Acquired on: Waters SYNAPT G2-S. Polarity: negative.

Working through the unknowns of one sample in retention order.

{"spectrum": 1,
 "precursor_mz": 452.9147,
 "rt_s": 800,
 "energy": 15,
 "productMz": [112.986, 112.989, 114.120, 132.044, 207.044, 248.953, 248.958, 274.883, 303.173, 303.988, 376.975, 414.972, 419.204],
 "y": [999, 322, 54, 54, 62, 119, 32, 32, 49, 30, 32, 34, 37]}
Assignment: Likely inorganic or metal-containing ion. This scan alone may not settle the call. Estimated probability 0.78.

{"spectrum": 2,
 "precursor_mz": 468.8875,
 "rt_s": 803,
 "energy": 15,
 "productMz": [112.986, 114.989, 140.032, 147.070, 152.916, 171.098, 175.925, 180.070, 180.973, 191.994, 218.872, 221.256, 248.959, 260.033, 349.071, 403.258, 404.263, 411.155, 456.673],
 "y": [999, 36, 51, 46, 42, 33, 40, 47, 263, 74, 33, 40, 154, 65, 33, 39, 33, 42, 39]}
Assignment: Likely inorganic or metal-containing ion. Estimated probability 0.80.

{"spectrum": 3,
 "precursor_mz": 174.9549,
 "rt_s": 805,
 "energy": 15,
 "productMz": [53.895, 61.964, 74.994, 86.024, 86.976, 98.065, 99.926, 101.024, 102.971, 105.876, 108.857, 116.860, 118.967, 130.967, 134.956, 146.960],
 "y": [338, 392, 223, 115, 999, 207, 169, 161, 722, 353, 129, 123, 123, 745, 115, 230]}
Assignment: Likely inorganic or metal-containing ion. This scan alone may not settle the call. Estimated probability 0.78.

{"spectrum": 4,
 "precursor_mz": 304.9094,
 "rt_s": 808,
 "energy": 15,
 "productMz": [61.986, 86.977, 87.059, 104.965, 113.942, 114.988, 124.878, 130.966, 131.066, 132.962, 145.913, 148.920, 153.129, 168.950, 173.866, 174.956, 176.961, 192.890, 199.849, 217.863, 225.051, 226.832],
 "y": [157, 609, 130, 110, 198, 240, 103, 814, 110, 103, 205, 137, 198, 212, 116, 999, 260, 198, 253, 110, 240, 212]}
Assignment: Likely inorganic or metal-containing ion. This scan alone may not settle the call. Estimated probability 0.78.

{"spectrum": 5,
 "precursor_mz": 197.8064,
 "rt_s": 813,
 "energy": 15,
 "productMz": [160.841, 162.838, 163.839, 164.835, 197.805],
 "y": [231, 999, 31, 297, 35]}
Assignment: Likely inorganic or metal-containing ion. Estimated probability 0.80.

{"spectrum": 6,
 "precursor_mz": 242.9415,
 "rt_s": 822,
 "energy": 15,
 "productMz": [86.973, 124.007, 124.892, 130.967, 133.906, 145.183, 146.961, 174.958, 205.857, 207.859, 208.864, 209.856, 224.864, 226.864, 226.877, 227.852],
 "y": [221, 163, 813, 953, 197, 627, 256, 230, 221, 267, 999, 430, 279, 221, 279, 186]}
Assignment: Likely inorganic or metal-containing ion. This scan alone may not settle the call. Estimated probability 0.78.

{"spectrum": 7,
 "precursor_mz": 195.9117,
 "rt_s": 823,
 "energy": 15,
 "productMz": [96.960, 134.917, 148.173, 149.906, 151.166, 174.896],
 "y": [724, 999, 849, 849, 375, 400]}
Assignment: Composition C5HCl3NO-; not identified further. This scan alone may not settle the call. Some main peaks are unassigned, so the spectrum may be mixed.

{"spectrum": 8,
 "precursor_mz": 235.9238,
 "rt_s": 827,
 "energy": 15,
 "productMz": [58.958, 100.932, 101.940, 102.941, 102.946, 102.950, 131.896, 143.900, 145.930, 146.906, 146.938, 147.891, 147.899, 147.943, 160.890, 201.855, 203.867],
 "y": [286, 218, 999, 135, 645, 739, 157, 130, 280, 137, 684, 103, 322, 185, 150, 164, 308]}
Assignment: Likely inorganic or metal-containing ion. This scan alone may not settle the call. Estimated probability 0.76.

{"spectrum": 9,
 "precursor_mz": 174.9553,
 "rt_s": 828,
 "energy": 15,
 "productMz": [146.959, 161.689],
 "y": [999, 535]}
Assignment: Likely inorganic or metal-containing ion. This scan alone may not settle the call. Estimated probability 0.78.

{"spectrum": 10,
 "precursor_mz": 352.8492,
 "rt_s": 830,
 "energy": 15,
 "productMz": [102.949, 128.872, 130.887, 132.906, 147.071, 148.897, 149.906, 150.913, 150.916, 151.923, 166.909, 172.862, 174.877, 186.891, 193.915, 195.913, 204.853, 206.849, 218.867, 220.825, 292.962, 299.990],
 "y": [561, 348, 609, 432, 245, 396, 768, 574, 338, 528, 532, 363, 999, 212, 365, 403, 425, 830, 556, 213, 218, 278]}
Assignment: Likely inorganic or metal-containing ion. This scan alone may not settle the call. Estimated probability 0.78.

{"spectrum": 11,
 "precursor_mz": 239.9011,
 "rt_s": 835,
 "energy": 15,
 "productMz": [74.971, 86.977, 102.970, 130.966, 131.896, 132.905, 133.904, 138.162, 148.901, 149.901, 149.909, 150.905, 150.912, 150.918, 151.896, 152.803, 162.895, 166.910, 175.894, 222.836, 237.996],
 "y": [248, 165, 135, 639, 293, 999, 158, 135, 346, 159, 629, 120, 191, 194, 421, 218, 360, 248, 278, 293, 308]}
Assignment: Likely inorganic or metal-containing ion. This scan alone may not settle the call. Estimated probability 0.78.

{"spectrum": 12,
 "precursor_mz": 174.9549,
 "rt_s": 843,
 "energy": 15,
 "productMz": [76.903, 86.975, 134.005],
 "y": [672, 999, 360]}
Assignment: Likely inorganic or metal-containing ion. This scan alone may not settle the call. Estimated probability 0.78.

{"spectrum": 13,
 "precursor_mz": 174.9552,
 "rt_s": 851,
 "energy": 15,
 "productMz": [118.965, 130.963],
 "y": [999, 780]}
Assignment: Likely inorganic or metal-containing ion. This scan alone may not settle the call. Estimated probability 0.78.

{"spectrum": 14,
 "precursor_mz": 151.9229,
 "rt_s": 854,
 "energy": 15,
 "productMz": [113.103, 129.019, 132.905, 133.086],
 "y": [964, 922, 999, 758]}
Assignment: Likely inorganic or metal-containing ion. This scan alone may not settle the call. Estimated probability 0.78.

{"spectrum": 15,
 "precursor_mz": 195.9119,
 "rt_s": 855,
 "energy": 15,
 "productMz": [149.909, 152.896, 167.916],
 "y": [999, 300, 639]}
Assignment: Ion formula probably C5HCl3NO-.

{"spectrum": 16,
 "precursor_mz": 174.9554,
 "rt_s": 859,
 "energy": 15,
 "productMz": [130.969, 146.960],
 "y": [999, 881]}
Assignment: Likely inorganic or metal-containing ion. This scan alone may not settle the call. Estimated probability 0.78.

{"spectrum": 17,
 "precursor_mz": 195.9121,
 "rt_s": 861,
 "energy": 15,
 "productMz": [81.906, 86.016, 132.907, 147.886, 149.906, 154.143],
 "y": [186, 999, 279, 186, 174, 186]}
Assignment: Ion formula probably C5HCl3NO-. This scan alone may not settle the call. Some main peaks are unassigned, so the spectrum may be mixed.

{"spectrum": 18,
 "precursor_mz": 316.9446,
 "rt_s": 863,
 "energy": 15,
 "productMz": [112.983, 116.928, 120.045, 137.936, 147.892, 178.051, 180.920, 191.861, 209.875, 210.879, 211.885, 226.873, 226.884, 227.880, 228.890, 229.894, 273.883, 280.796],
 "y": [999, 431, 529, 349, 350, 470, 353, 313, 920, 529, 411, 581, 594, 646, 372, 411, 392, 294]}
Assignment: Likely inorganic or metal-containing ion. This scan alone may not settle the call. Estimated probability 0.78.

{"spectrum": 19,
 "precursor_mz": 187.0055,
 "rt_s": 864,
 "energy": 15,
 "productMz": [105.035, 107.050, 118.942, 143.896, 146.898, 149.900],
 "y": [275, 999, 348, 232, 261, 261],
 "assignment": ["C7H5O- loss of H2O3S", "C7H7O- loss of SO3", "", "", "", ""]}
Assignment: Ion C7H7O4S-, likely [M-H]- of C7H8O4S; structure open. This scan alone may not settle the call. Estimated probability 0.82.
Chance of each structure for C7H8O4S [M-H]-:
- p-Cresol sulfate, Cc1ccc(OS(=O)(=O)O)cc1, p=21%
- o-cresol sulfate, Cc1ccccc1OS(=O)(=O)O, p=8%
- none of these, p=71%

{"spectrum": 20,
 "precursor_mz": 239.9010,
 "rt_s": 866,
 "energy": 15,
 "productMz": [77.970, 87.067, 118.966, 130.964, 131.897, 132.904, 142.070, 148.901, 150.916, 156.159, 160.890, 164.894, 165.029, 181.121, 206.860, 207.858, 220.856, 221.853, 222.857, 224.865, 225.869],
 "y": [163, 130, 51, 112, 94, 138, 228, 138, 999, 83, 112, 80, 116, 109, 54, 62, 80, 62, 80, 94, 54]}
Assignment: Likely inorganic or metal-containing ion. This scan alone may not settle the call. Estimated probability 0.78.

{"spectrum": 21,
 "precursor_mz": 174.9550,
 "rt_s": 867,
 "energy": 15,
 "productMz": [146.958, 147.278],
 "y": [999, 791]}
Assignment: Likely inorganic or metal-containing ion. This scan alone may not settle the call. Estimated probability 0.78.

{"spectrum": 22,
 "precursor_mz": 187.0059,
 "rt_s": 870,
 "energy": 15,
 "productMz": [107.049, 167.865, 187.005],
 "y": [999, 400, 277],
 "assignment": ["C7H7O- loss of SO3", "", ""]}
Assignment: Ion C7H7O4S-, likely [M-H]- of C7H8O4S; structure open. This scan alone may not settle the call. Estimated probability 0.90.
Chance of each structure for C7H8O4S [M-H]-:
- p-Cresol sulfate, Cc1ccc(OS(=O)(=O)O)cc1, p=14%
- (3-methylphenyl) hydrogen sulfate, Cc1cccc(OS(=O)(=O)O)c1, p=10%
- o-cresol sulfate, Cc1ccccc1OS(=O)(=O)O, p=8%
- 2-methyl-5-oxocyclohexa-1,3-diene-1-sulfonic acid, CC1=C(S(=O)(=O)O)CC(=O)C=C1, p=3%
- none of these, p=65%
